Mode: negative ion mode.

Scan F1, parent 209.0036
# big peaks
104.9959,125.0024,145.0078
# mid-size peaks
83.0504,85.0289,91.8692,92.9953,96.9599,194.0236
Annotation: Best ion formula, uncertain: C5H3F6O2-. The spectrum may be mixed. It comes off at 3.8 min. CE 40.
Assigned peaks: 92.9953: C3F3-; 104.9959: C4F3-; 145.0078: C4H2F5- (loss of CHFO2)

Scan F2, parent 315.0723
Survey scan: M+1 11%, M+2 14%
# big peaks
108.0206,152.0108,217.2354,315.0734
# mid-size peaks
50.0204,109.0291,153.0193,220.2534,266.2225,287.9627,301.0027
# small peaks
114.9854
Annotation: Losses from the precursor: C6H10O5 to 153.0193. It comes off at 3.8 min. CE 40.

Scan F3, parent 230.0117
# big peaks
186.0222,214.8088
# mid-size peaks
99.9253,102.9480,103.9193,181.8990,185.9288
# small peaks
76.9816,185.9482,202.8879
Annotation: Reads as inorganic or metal-containing ion. The spectrum may be mixed. It comes off at 3.8 min. CE 40.

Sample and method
Organism or sample type: Triticum aestivum
Acquired on: Thermo Q Exactive HF-X Orbitrap
Study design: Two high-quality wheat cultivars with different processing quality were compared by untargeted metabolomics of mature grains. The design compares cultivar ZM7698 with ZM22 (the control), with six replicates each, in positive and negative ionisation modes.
Run details: strain: Zhoumai 22; material: grain; method: negative polarity, C18; extract: 80% methanol; cultivar: ZM22
Data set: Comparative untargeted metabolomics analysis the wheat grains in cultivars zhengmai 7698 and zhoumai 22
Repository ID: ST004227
